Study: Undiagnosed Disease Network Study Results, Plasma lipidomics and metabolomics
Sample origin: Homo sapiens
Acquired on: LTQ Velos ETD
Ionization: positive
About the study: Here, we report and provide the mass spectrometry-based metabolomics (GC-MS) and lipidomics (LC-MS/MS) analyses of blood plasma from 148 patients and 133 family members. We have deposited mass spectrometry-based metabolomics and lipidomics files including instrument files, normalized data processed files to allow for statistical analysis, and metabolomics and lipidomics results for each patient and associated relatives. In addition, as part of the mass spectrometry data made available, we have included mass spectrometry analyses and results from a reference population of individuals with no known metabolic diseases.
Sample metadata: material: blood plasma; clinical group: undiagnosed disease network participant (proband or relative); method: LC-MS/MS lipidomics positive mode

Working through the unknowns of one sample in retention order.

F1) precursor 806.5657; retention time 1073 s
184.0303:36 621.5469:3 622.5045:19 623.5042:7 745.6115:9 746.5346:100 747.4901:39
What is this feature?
Best ion formula, uncertain: C46H81NO8P+. A better scan would help confirm this. Much of the strong signal is not assigned to this ion.

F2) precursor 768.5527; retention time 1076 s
183.9926:100[C7H5O4P+•] 627.5697:12[C42H75O3+] 708.4684:18 709.4297:17
Identity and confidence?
Best ion formula, uncertain: C43H79NO8P+. A better scan would help confirm this.

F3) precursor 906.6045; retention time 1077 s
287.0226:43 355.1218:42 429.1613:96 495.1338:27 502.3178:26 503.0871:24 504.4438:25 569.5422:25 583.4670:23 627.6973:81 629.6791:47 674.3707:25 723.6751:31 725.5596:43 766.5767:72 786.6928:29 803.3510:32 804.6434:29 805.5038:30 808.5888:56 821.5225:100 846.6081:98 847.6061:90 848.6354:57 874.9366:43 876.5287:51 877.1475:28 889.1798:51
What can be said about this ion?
Best ion formula, uncertain: C47H89NO13P+. Another ion of the same compound would help confirm this.

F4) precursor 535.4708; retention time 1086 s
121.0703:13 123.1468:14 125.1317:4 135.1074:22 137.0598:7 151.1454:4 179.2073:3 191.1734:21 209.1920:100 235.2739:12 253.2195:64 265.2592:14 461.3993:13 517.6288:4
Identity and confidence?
Ion formula C34H63O4+; adduct and structure open. A better scan would help confirm this.

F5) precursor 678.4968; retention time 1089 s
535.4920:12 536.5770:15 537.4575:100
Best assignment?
Likely inorganic or metal-containing ion. A better scan would help confirm this.

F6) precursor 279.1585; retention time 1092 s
149.0233:100[C8H5O3+] 262.1806:3
Best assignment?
Ion C16H23O4+, likely [M+H]+ of C16H22O4; structure open. Likely class: Benzene and substituted derivatives.
Ranked candidates for C16H22O4 [M+H]+: Diisobutyl phthalate, CC(C)COC(=O)c1ccccc1C(=O)OCC(C)C (22%); Dibutyl phthalate, CCCCOC(=O)c1ccccc1C(=O)OCCCC (6%); Octyl hydrogen phthalate, CCCCCCCCOC(=O)c1ccccc1C(=O)O (5%); something else (67%)

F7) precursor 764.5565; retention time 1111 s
184.0759:100[C12H10NO+] 524.3406:10 584.6389:5 623.5496:17[C39H76O3P+]
Best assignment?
Ion C44H79NO7P+, likely [M+H]+ of C44H78NO7P; structure open.

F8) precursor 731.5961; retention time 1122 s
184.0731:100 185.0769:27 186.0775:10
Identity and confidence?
Tentatively the lipid SM 36:2;O2 (C41H81N2O6P, [M+H]+). The selected precursor is its M+2 isotope peak.

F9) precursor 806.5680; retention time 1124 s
184.0699:56 622.5601:16 623.5825:7 745.6131:11 746.5446:100[C44H77NO6P+] 747.5356:40
Which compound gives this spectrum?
Ion C46H81NO8P+, likely [M+H]+ of C46H80NO8P; structure open.

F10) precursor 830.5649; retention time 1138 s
146.9818:52[C2H5NaO4P+] 515.2538:3 625.5191:23 647.5004:100 771.4931:17[C43H73NaO8P+] 830.5682:5[precursor]
What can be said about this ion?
Ion C46H82NNaO8P+, likely [M+Na]+ of C46H82NO8P; structure open. Likely class: Glycerophospholipids.

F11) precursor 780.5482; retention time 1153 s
146.9818:93[C2H5NaO4P+] 184.0733:12 465.2379:6[C23H39NaO6P+] 575.5029:48 597.4852:100 721.4782:29[C39H71NaO8P+] 780.5519:10[precursor]
What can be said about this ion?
Ion C42H80NNaO8P+, likely [M+Na]+ of C42H80NO8P; structure open. Likely class: Glycerophospholipids.

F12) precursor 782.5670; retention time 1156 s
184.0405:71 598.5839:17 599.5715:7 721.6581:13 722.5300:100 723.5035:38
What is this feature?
Best ion formula, uncertain: C44H81NO8P+. A better scan would help confirm this.

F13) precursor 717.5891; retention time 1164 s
184.0152:100[C7H7NO3P+] 576.4590:10 699.5466:12
What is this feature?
Likely the lipid SM 35:1;O2 (C40H81N2O6P, [M+H]+). A better scan would help confirm this.

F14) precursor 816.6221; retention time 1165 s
184.0321:100 550.3521:19[C27H53NO8P+] 631.5067:25[C36H72O6P+] 674.9232:4 675.5367:17 757.4932:14 758.6292:74
What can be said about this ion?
Best ion formula, uncertain: C44H87N3O8P+. Another ion of the same compound would help confirm this.

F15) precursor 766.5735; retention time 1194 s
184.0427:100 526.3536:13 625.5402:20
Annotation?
Best ion formula, uncertain: C44H81NO7P+.
